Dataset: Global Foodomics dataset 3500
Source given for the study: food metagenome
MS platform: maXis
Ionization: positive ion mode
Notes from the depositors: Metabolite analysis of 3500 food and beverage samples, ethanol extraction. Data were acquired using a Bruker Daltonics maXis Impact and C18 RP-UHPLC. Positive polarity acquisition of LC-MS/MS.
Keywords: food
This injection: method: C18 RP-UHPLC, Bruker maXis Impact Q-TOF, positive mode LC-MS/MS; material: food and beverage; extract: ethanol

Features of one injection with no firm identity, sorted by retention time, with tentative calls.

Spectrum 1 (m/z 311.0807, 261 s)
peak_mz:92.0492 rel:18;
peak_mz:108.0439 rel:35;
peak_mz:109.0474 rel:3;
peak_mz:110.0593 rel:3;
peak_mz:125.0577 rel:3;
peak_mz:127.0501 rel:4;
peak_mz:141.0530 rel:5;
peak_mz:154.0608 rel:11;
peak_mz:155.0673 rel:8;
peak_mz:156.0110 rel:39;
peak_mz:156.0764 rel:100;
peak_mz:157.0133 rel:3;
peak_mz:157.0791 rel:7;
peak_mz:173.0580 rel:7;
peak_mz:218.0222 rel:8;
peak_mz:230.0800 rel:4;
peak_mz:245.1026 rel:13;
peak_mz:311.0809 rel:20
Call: Likely Sulfadimethoxine, COc1cc(NS(=O)(=O)c2ccc(N)cc2)nc(OC)n1 (C12H14N4O4S, [M+H]+). Likely class: Benzene and substituted derivatives. (p = 0.79).
Peak assignments: 92.0492 = C6H6N+ from *c1ccc(N)cc1; 108.0439 = C6H6NO+; 127.0501 = C5H7N2O2+; 154.0608 = C6H8N3O2+ from *Nc1cc(OC)nc(OC)n1; 156.0110 = C6H6NO2S+ from *S(=O)(=O)c1ccc(N)cc1; 156.0764 = C6H10N3O2+ from *Nc1cc(OC)nc(OC)n1; 218.0222 = C6H8N3O4S+ from *S(=O)(=O)Nc1cc(OC)nc(OC)n1; 245.1026 = C12H13N4O2+; 311.0809 = precursor
Possible structures for C12H14N4O4S [M+H]+ (probability): Sulfadimethoxine, COc1cc(NS(=O)(=O)c2ccc(N)cc2)nc(OC)n1: 79%; sulphamoprine, COc1cc(OC)nc(NS(=O)(=O)c2ccc(N)cc2)n1: 9%; Sulfadoxine, COc1ncnc(NS(=O)(=O)c2ccc(N)cc2)c1OC: 5%; something else: 7%

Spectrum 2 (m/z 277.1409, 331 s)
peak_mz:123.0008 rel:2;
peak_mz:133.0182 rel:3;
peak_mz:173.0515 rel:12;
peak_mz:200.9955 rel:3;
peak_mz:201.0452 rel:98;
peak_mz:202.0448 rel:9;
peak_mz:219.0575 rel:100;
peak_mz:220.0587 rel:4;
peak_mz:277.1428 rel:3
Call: The ion is C14H22NaO4+. Another ion of the same compound would help confirm this. Much of the strong signal is not assigned to this ion.

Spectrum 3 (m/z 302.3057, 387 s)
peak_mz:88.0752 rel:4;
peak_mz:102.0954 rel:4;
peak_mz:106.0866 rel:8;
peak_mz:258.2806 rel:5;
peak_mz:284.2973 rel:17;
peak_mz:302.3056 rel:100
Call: The ion is C18H40NO2+. A better scan would help confirm this.

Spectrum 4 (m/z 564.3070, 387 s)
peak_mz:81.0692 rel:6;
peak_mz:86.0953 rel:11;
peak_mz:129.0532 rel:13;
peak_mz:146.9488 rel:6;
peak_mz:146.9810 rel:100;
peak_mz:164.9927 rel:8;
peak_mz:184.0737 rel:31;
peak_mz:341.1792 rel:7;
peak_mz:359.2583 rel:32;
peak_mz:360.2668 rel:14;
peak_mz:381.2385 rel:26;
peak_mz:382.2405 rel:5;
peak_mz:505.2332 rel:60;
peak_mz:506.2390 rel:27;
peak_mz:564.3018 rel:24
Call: Likely the lipid LPC 20:5 (C28H48NO7P, [M+Na]+). (p = 0.83).
Peak assignments: 81.0692 = C6H9+; 86.0953 = C5H12N+; 129.0532 = C6H9O3+; 146.9810 = C2H5NaO4P+; 164.9927 = C2H7NaO5P+; 359.2583 = C23H35O3+; 505.2332 = C25H39NaO7P+; 564.3018 = precursor

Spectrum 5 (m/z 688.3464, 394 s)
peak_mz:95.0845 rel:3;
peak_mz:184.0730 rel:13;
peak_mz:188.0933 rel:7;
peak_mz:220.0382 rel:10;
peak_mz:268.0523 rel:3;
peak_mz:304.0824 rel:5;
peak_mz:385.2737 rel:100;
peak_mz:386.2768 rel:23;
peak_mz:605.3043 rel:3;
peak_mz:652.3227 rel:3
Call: Likely formula C33H54NO12P ([M+H]+, ion C33H55NO12P+). A better scan would help confirm this. (p = 0.75).
Peak assignments: 385.2737 = C25H37O3+
Possible structures for C33H54NO12P [M+H]+ (probability): CCC=CCC=CCC=CCC=CCC=CCC=CCCC(=O)OC(CO)COP(=O)(O)OCCNCC1(O)OCC(O)C(O)C1O: 27%; CCC=CCC=CCC=CCC=CCC=CCC=CCCC(=O)OCC(O)COP(=O)(O)OCCNCC1(O)OCC(O)C(O)C1O: 24%; something else: 49%

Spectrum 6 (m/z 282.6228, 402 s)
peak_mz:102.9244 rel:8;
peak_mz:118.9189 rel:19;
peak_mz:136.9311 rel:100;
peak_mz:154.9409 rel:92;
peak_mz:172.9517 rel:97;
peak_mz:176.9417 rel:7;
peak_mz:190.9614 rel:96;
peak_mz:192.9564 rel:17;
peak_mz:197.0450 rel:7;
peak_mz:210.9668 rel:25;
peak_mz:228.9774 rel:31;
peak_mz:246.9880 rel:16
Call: Reads as inorganic or metal-containing ion. (p = 0.80)

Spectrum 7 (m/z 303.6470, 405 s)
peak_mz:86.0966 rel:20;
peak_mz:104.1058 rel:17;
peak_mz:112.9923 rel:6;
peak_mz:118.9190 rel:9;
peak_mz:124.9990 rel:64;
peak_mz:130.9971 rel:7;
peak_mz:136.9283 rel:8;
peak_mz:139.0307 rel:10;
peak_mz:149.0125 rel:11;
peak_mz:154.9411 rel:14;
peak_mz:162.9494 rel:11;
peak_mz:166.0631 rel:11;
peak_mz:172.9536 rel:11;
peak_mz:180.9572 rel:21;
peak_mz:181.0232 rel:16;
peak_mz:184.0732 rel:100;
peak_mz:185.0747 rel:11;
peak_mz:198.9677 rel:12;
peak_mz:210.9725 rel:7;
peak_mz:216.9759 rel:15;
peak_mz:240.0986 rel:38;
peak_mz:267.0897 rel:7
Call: Fragments with one fitting formula: 86.0966 C5H12N+. No formula scored well. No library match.

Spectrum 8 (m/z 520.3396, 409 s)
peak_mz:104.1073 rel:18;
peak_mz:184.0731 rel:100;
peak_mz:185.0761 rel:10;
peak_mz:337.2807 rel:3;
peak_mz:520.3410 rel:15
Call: Likely formula C26H50NO7P ([M+H]+, ion C26H51NO7P+). (p = 0.97).
Peak assignments: 104.1073 = C5H14NO+; 520.3410 = precursor

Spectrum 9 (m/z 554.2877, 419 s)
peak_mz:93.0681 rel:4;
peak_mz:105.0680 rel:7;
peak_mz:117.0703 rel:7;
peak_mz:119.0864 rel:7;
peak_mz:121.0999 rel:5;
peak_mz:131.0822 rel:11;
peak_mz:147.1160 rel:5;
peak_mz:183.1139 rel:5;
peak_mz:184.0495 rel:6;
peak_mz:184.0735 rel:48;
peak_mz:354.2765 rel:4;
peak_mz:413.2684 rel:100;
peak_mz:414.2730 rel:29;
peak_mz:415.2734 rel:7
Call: Ion formula probably C28H45NO8P+. Another ion of the same compound would help confirm this. (p = 0.78).
Peak assignments: 117.0703 = C9H9+; 121.0999 = C9H13+; 147.1160 = C11H15+; 183.1139 = C7H20O3P+; 413.2684 = C26H37O4+

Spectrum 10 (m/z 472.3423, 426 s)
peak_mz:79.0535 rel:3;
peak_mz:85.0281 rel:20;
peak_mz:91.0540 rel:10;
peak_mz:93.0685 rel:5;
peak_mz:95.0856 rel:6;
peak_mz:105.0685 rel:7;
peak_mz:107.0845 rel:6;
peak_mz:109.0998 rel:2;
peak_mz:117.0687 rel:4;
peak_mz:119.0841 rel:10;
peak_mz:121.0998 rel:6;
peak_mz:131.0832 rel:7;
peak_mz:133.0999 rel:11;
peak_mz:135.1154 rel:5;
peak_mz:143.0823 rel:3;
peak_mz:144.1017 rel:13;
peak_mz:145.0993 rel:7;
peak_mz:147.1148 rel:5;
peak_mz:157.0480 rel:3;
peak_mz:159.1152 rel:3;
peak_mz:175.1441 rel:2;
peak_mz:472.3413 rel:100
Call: The ion is C29H46NO4+. A better scan would help confirm this. (p = 0.95).
Peak assignments: 79.0535 = C6H7+; 85.0281 = C4H5O2+; 91.0540 = C7H7+; 95.0856 = C7H11+; 107.0845 = C8H11+; 117.0687 = C9H9+; 121.0998 = C9H13+; 133.0999 = C10H13+; 135.1154 = C10H15+; 144.1017 = C7H14NO2+; 157.0480 = C7H9O4+; 472.3413 = precursor

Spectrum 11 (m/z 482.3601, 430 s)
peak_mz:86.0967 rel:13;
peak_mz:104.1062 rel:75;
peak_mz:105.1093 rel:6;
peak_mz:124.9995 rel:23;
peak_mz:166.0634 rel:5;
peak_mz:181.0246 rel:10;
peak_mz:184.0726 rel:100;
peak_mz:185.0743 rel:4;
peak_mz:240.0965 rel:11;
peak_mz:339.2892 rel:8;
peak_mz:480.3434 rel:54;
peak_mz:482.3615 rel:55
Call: Likely the lipid LPC O-16:0 (C24H52NO6P, [M+H]+). (p = 0.75).
Peak assignments: 86.0967 = C5H12N+; 104.1062 = C5H14NO+; 124.9995 = C2H6O4P+; 181.0246 = C5H10O5P+; 339.2892 = C21H39O3+; 482.3615 = precursor

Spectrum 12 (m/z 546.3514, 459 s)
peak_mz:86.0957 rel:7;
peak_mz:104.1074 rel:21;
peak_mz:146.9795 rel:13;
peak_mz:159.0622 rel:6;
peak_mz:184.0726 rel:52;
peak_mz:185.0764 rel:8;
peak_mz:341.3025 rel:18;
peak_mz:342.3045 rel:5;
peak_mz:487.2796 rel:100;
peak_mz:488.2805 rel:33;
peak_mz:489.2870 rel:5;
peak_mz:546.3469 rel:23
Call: A weak lead: LPC 18:0, C26H54NO7P, [M+Na]+. (p = 0.53).
Peak assignments: 86.0957 = C5H12N+; 104.1074 = C5H14NO+; 159.0622 = C5H12NaO4+; 341.3025 = C21H41O3+; 487.2796 = C23H45NaO7P+; 546.3469 = precursor

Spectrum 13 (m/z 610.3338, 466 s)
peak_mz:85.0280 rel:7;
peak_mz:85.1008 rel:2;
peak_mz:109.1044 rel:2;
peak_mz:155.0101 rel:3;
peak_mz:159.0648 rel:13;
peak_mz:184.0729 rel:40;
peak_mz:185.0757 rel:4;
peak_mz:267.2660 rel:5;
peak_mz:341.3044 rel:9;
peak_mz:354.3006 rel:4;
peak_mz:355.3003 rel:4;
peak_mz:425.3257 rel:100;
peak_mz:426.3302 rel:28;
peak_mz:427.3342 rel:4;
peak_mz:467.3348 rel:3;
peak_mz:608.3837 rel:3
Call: A weak lead: PS 22:1;O, C28H52NO11P, [M+H]+. (p = 0.92).
Peak assignments: 85.0280 = C4H5O2+; 159.0648 = C7H11O4+; 267.2660 = C18H35O+; 341.3044 = C21H41O3+; 425.3257 = C25H45O5+

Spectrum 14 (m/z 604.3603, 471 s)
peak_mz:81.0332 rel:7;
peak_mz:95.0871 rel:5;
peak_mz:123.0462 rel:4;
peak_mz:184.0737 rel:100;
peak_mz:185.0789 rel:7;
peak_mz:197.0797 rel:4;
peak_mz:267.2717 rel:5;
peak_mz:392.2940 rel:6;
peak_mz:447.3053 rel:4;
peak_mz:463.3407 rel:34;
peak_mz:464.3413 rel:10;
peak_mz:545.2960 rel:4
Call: Precursor loses C2H8NO4P to 463.3407. Fragments with one fitting formula: 81.0332 C5H5O+. No formula scored well. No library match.

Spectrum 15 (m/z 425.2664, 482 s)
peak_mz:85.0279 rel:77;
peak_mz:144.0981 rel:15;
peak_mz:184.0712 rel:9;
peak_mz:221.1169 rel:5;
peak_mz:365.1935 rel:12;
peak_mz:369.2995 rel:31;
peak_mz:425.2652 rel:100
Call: Likely formula C20H41O7P ([M+H]+, ion C20H42O7P+). A better scan would help confirm this. (p = 0.73).
Peak assignments: 85.0279 = C4H5O2+; 221.1169 = C13H17O3+; 425.2652 = precursor
Possible structures for C20H41O7P [M+H]+ (probability): CCCCCCCCCCCCCCCC(=O)OCC(O)COP(=O)(O)OC: 31%; CCCCCCCCCC(=O)OC(CCCCCC)COP(=O)(O)OCCO: 3%; something else: 66%

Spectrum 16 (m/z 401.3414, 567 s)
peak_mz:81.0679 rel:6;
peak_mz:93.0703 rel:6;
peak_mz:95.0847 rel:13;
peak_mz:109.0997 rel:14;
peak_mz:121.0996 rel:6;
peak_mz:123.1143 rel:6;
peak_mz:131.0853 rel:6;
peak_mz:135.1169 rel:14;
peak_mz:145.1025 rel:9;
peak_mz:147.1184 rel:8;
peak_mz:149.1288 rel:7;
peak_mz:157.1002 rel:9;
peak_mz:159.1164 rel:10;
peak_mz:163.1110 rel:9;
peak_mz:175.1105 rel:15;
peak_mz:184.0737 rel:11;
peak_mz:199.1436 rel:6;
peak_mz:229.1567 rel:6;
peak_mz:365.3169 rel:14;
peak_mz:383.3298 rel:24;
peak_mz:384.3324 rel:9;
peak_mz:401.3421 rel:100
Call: Precursor loses H2O to 383.3298. Fragments with one fitting formula: 159.1164 C12H15+, 157.1002 C12H13+, 135.1169 C10H15+, 131.0853 C10H11+, 95.0847 C7H11+, 93.0703 C7H9+. No formula scored well. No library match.

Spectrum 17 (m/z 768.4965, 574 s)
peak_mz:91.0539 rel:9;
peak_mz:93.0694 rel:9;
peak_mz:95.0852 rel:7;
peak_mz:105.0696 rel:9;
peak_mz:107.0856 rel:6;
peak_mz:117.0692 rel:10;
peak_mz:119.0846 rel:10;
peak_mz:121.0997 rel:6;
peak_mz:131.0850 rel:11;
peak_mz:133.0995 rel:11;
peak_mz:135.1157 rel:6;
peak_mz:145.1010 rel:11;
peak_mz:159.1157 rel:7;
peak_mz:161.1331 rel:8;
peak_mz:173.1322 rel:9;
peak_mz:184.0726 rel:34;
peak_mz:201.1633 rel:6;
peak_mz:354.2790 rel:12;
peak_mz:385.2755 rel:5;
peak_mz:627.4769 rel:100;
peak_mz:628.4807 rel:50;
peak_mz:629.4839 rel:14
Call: Ion formula probably C45H71NO7P+. (p = 0.86).
Peak assignments: 91.0539 = C7H7+; 93.0694 = C7H9+; 95.0852 = C7H11+; 105.0696 = C8H9+; 107.0856 = C8H11+; 117.0692 = C9H9+; 119.0846 = C9H11+; 131.0850 = C10H11+; 135.1157 = C10H15+; 145.1010 = C11H13+; 159.1157 = C12H15+; 173.1322 = C13H17+; 201.1633 = C15H21+; 354.2790 = C24H36NO+; 627.4769 = C43H63O3+

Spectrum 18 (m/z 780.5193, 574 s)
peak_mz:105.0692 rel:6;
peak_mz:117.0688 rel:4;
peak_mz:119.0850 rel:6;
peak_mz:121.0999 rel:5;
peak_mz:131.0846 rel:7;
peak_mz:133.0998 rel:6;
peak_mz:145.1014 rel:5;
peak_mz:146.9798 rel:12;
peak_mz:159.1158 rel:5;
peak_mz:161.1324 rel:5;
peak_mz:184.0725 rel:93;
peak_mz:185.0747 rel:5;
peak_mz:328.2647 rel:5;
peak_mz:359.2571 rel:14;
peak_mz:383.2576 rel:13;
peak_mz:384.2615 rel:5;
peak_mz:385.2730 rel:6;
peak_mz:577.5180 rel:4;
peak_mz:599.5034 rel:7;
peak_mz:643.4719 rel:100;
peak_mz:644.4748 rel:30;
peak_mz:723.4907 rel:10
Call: Likely the lipid PS O-37:6 (C43H74NO9P, [M+H]+). (p = 0.75).
Peak assignments: 105.0692 = C8H9+; 117.0688 = C9H9+; 119.0850 = C9H11+; 121.0999 = C9H13+; 131.0846 = C10H11+; 133.0998 = C10H13+; 145.1014 = C11H13+; 146.9798 = C3HNO6+•; 159.1158 = C12H15+; 161.1324 = C12H17+; 359.2571 = C23H35O3+; 383.2576 = C25H35O3+; 385.2730 = C25H37O3+; 577.5180 = C37H69O4+; 599.5034 = C39H67O4+; 643.4719 = C39H66NO4P+•; 723.4907 = C41H72O8P+

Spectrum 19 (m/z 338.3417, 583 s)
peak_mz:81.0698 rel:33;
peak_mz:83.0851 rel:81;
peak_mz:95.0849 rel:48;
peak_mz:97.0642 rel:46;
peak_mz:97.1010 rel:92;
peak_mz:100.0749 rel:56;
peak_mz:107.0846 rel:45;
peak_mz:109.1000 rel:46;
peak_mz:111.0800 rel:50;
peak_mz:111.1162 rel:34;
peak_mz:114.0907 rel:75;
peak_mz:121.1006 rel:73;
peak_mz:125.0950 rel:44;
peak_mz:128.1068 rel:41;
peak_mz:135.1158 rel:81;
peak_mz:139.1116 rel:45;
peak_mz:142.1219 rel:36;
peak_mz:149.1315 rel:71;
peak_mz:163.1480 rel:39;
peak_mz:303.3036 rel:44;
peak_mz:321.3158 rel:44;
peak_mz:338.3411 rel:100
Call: Likely formula C22H43NO ([M+H]+, ion C22H44NO+). Likely class: Fatty Acyls. (p = 0.97).
Peak assignments: 81.0698 = C6H9+; 83.0851 = C6H11+; 95.0849 = C7H11+; 97.0642 = C6H9O+; 97.1010 = C7H13+; 100.0749 = C5H10NO+; 107.0846 = C8H11+; 109.1000 = C8H13+; 111.0800 = C7H11O+; 111.1162 = C8H15+; 114.0907 = C6H12NO+; 121.1006 = C9H13+; 125.0950 = C8H13O+; 128.1068 = C7H14NO+; 135.1158 = C10H15+; 139.1116 = C9H15O+; 142.1219 = C8H16NO+; 149.1315 = C11H17+; 163.1480 = C12H19+; 303.3036 = C22H39+; 338.3411 = precursor

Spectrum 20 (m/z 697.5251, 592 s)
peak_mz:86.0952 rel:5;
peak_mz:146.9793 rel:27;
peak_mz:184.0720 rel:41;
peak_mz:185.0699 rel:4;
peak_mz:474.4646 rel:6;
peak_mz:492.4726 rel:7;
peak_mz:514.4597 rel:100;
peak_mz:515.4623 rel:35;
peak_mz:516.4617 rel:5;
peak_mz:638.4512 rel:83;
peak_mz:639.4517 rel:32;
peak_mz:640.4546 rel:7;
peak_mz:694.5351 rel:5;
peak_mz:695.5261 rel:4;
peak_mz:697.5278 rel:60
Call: Precursor loses C3H9N to 638.4512. Ranked ion formulas (unconfirmed): C37H75N2NaO6P+ (score 0.09, explains 80%). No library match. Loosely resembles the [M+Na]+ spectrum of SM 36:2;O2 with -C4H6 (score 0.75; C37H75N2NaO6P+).

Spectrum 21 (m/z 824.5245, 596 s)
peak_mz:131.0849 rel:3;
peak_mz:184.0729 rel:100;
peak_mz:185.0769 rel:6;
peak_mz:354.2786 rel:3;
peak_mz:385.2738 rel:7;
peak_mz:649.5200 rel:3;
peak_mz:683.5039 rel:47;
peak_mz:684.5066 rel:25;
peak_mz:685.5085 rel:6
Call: Ion formula probably C46H76NNaO8P+. A better scan would help confirm this. (p = 0.79).
Peak assignments: 385.2738 = C25H37O3+

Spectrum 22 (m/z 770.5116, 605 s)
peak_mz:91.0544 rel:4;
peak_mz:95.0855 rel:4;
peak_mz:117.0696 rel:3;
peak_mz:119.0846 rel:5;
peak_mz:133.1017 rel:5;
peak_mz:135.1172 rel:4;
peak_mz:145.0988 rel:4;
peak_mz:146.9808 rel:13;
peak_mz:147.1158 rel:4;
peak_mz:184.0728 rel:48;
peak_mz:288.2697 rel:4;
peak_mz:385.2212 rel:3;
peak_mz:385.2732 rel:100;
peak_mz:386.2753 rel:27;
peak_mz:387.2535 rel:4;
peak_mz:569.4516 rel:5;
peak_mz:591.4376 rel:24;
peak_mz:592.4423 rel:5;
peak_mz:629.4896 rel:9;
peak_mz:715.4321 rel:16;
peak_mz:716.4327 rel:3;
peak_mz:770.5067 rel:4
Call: Ion formula probably C45H73NO7P+. (p = 0.86).
Peak assignments: 91.0544 = C7H7+; 119.0846 = C9H11+; 147.1158 = C11H15+; 385.2732 = C25H37O3+; 629.4896 = C43H65O3+; 770.5067 = precursor
